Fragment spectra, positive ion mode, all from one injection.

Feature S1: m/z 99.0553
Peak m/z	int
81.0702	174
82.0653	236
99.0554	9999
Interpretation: The ion is C4H7N2O+. This scan alone may not settle the call. Retention time: 5.4 min.

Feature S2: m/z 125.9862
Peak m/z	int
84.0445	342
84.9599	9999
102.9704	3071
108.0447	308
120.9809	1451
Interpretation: Probably not a sample metabolite as such: calcium adduct ion, CaC3H4NO2+. (p = 0.65). Retention time: 5.4 min.

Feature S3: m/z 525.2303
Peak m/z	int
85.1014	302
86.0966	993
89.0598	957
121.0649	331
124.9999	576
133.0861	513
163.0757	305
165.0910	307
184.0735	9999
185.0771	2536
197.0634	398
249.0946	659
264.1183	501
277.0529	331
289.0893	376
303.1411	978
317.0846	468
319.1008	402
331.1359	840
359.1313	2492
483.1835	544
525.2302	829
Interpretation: Small ions: 133.0861 C6H13O3+, 89.0598 C4H9O2+, 86.0966 C5H12N+. Retention time: 5.4 min.

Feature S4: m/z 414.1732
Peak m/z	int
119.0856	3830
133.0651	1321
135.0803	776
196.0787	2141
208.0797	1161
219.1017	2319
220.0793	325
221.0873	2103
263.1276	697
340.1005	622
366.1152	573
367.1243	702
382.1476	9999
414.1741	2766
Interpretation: Ion C23H28NO4S+, likely [M+H]+ of C23H27NO4S; structure open. (p = 0.77). Retention time: 5.4 min.
Annotated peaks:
  414.1741: C23H28NO4S+ precursor
  382.1476: C22H24NO3S+
  366.1152: C21H20NO3S+
  340.1005: C19H18NO3S+
  263.1276: C15H19O4+
  221.0873: C12H15NOS+•
  219.1017: C13H15O3+
  208.0797: C11H14NOS+
  196.0787: C10H14NOS+
  135.0803: C9H11O+
  133.0651: C9H9O+
  119.0856: C9H11+

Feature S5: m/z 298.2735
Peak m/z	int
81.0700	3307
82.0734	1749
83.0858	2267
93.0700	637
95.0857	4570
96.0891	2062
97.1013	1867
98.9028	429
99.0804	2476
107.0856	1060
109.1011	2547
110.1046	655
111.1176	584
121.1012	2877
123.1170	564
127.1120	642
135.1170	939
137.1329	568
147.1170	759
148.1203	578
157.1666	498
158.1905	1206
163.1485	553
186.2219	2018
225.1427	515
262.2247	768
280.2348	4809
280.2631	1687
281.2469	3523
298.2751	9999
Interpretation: The ion is C18H36NO2+. (p = 1.00). Retention time: 5.4 min.
Annotated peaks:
  298.2751: C18H36NO2+ precursor
  281.2469: C18H33O2+
  280.2631: C18H34NO+
  186.2219: C12H28N+
  163.1485: C12H19+
  158.1905: C10H24N+
  147.1170: C11H15+
  137.1329: C10H17+
  135.1170: C10H15+
  127.1120: C8H15O+
  123.1170: C9H15+
  121.1012: C9H13+
  111.1176: C8H15+
  109.1011: C8H13+
  107.0856: C8H11+
  99.0804: C6H11O+
  97.1013: C7H13+
  95.0857: C7H11+
  93.0700: C7H9+
  83.0858: C6H11+
  81.0700: C6H9+

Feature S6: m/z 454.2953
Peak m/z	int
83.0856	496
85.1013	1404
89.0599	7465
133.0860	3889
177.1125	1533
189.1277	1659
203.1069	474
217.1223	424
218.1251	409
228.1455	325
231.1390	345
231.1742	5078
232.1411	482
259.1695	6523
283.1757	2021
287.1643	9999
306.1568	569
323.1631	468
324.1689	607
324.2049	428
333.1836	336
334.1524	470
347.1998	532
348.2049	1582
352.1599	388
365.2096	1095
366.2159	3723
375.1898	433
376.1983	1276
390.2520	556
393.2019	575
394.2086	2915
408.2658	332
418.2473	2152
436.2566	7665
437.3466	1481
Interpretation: Ion C28H40NO4+, likely [M+NH4]+ of C28H36O4; structure open. (p = 0.84). Retention time: 5.5 min.
Annotated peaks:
  323.1631: C21H23O3+
  287.1643: C18H23O3+
  259.1695: C17H23O2+
  231.1742: C16H23O+
  217.1223: C14H17O2+
  203.1069: C13H15O2+
  189.1277: C13H17O+
  85.1013: C6H13+
  83.0856: C6H11+

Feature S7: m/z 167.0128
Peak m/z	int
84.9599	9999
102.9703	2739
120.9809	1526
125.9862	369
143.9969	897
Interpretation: Reads as inorganic or metal-containing ion. (p = 0.80). Retention time: 5.5 min.

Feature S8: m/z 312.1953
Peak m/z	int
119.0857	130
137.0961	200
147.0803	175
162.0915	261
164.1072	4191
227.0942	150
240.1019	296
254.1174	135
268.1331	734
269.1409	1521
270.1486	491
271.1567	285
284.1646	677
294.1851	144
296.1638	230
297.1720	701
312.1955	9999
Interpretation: [M+H]+ of C20H25NO2; a weak lead is CC1=CC(=O)C(C(C)C)=CC1=Nc1cc(C(C)C)c(O)cc1C or something close to it. (p = 0.51). Retention time: 5.5 min.
Annotated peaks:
  312.1955: C20H26NO2+ precursor
  297.1720: C19H23NO2+•
  296.1638: C19H22NO2+
  284.1646: C18H22NO2+
  270.1486: C17H20NO2+
  269.1409: C17H19NO2+•
  268.1331: C17H18NO2+
  240.1019: C15H14NO2+
  164.1072: C10H14NO+
  162.0915: C10H12NO+
  147.0803: C10H11O+
  137.0961: C9H13O+
Candidates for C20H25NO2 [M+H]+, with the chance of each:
  CC1=CC(=O)C(C(C)C)=CC1=Nc1cc(C(C)C)c(O)cc1C 41%
  something else 59%

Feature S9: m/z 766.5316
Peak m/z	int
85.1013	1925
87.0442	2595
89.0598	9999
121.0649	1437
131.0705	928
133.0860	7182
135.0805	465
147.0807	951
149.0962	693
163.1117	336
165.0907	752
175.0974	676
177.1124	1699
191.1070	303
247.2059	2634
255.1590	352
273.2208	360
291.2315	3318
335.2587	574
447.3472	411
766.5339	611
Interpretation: [M+NH4]+ of C39H72O13; a weak lead is CCCCCCCCCc1ccc(OCCOCCOCCOCCOCCOCCOCCOCCOCCOCCOCCOCCO)cc1 or something close to it. (p = 0.52). Retention time: 5.5 min.
Annotated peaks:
  766.5339: C39H76NO13+ precursor
  335.2587: C21H35O3+
  291.2315: C19H31O2+
  247.2059: C17H27O+
  177.1124: C8H17O4+
  175.0974: C8H15O4+
  165.0907: C10H13O2+
  149.0962: C10H13O+
  147.0807: C10H11O+
  135.0805: C9H11O+
  133.0860: C6H13O3+
  131.0705: C6H11O3+
  121.0649: C8H9O+
  89.0598: C4H9O2+
  87.0442: C4H7O2+
  85.1013: C6H13+
Candidates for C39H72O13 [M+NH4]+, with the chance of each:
  CCCCCCCCCc1ccc(OCCOCCOCCOCCOCCOCCOCCOCCOCCOCCOCCOCCO)cc1 33%
  CCCCCCC(C)(C)c1ccc(OCCOCCOCCOCCOCCOCCOCCOCCOCCOCCOCCOCCO)cc1 4%
  something else 63%

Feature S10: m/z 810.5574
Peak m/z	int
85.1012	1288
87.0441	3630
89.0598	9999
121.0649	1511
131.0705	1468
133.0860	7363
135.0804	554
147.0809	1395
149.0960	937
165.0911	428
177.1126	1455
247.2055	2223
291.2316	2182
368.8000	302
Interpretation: [M+NH4]+ of C41H76O14; a weak lead is CCCCCCCCCc1ccc(OCCOCCOCCOCCOCCOCCOCCOCCOCCOCCOCCOCCOCCO)cc1 or something close to it. (p = 0.52). Retention time: 5.5 min.
Annotated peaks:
  291.2316: C19H31O2+
  247.2055: C17H27O+
  177.1126: C8H17O4+
  165.0911: C10H13O2+
  149.0960: C10H13O+
  147.0809: C10H11O+
  135.0804: C9H11O+
  133.0860: C6H13O3+
  131.0705: C6H11O3+
  121.0649: C8H9O+
  89.0598: C4H9O2+
  87.0441: C4H7O2+
  85.1012: C6H13+
Candidates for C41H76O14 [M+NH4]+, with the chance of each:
  CCCCCCCCCc1ccc(OCCOCCOCCOCCOCCOCCOCCOCCOCCOCCOCCOCCOCCO)cc1 23%
  CCCCCCC(C)(C)c1ccc(OCCOCCOCCOCCOCCOCCOCCOCCOCCOCCOCCOCCOCCO)cc1 5%
  CCC(C)CCC(CC)c1ccc(OCCOCCOCCOCCOCCOCCOCCOCCOCCOCCOCCOCCOCCO)cc1 5%
  CCCCCC(C)(CC)c1ccc(OCCOCCOCCOCCOCCOCCOCCOCCOCCOCCOCCOCCOCCO)cc1 3%
  something else 64%

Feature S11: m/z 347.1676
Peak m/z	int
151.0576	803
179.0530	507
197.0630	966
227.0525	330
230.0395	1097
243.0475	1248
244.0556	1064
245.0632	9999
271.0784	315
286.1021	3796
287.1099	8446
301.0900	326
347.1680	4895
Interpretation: Formula candidates: C20H27O3S+ (score 0.36, explains 83%). Retention time: 5.5 min.

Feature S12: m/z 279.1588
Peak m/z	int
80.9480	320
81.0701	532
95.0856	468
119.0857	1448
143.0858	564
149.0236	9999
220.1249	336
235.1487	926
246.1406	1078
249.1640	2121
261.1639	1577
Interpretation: [M+H]+ of C16H22O4; a weak lead is Dibutyl phthalate, CCCCOC(=O)c1ccccc1C(=O)OCCCC or something close to it. Likely class: Benzene and substituted derivatives. (p = 0.56). Retention time: 5.5 min.
Annotated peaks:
  149.0236: C8H5O3+
  143.0858: C11H11+
  119.0857: C9H11+
  95.0856: C7H11+
  81.0701: C6H9+
Candidates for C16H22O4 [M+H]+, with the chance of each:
  Dibutyl phthalate, CCCCOC(=O)c1ccccc1C(=O)OCCCC 21%
  something else 79%

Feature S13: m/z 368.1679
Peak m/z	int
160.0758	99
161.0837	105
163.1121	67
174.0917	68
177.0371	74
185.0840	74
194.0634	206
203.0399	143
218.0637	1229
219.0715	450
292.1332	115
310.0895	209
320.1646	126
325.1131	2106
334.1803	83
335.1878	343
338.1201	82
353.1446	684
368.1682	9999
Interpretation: Ion C22H26NO2S+, likely [M+H]+ of C22H25NO2S; structure open. (p = 0.81). Retention time: 5.6 min.
Annotated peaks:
  368.1682: C22H26NO2S+ precursor
  353.1446: C21H23NO2S+•
  335.1878: C22H25NO2+•
  325.1131: C19H19NO2S+•
  320.1646: C21H22NO2+
  310.0895: C18H16NO2S+
  292.1332: C19H18NO2+
  219.0715: C12H13NOS+•
  218.0637: C12H12NOS+
  194.0634: C10H12NOS+
  160.0758: C10H10NO+

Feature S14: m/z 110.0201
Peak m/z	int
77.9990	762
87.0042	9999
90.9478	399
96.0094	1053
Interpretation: Probably not a sample metabolite as such: magnesium adduct ion, MgC2H4N3O+. (p = 0.92). Retention time: 5.6 min.

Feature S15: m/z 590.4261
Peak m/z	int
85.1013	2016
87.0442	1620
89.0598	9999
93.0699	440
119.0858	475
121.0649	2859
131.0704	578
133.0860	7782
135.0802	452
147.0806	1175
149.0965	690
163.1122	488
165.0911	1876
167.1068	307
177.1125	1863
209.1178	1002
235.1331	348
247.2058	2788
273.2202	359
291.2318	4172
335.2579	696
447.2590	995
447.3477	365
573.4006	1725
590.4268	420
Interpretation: [M+NH4]+ of C31H56O9; a weak lead is CCCCCCCCCc1ccc(OCCOCCOCCOCCOCCOCCOCCOCCO)cc1 or something close to it. Likely class: Phenol ethers. (p = 0.52). Retention time: 5.6 min.
Annotated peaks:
  590.4268: C31H60NO9+ precursor
  573.4006: C31H57O9+
  447.2590: C22H39O9+
  291.2318: C19H31O2+
  247.2058: C17H27O+
  209.1178: C12H17O3+
  165.0911: C10H13O2+
  163.1122: C11H15O+
  149.0965: C10H13O+
  147.0806: C10H11O+
  135.0802: C9H11O+
  131.0704: C6H11O3+
  121.0649: C8H9O+
  119.0858: C9H11+
  93.0699: C7H9+
  87.0442: C4H7O2+
  85.1013: C6H13+
Candidates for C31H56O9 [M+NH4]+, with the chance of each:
  CCCCCCCCCc1ccc(OCCOCCOCCOCCOCCOCCOCCOCCO)cc1 30%
  CCCCCCC(C)(C)c1ccc(OCCOCCOCCOCCOCCOCCOCCOCCO)cc1 20%
  something else 50%

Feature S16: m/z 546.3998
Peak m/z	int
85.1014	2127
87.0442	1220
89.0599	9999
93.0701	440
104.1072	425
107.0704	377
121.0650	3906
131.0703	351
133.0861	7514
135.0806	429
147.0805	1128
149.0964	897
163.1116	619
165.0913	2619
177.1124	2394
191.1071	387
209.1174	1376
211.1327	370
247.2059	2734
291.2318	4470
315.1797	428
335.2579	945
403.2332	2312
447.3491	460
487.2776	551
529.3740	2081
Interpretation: [M+NH4]+ of C29H52O8; a weak lead is CCCCCCCCCc1ccc(OCCOCCOCCOCCOCCOCCOCCO)cc1 or something close to it. (p = 0.52). Retention time: 5.6 min.
Annotated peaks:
  529.3740: C29H53O8+
  447.3491: C28H47O4+
  403.2332: C20H35O8+
  315.1797: C16H27O6+
  291.2318: C19H31O2+
  247.2059: C17H27O+
  209.1174: C12H17O3+
  165.0913: C10H13O2+
  163.1116: C11H15O+
  149.0964: C10H13O+
  147.0805: C10H11O+
  135.0806: C9H11O+
  121.0650: C8H9O+
  93.0701: C7H9+
  87.0442: C4H7O2+
  85.1014: C6H13+
Candidates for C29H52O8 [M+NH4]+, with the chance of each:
  CCCCCCCCCc1ccc(OCCOCCOCCOCCOCCOCCOCCO)cc1 22%
  CCCCCCC(C)(C)c1ccc(OCCOCCOCCOCCOCCOCCOCCO)cc1 18%
  something else 60%

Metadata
Organism: Homo sapiens
Instrument: Q Exactive
Clinical group: no disease reported
Extract: methanol-water (1:1)
Method: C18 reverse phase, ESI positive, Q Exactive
Material: tooth powder
Title: phase2 1000 teeth
MassIVE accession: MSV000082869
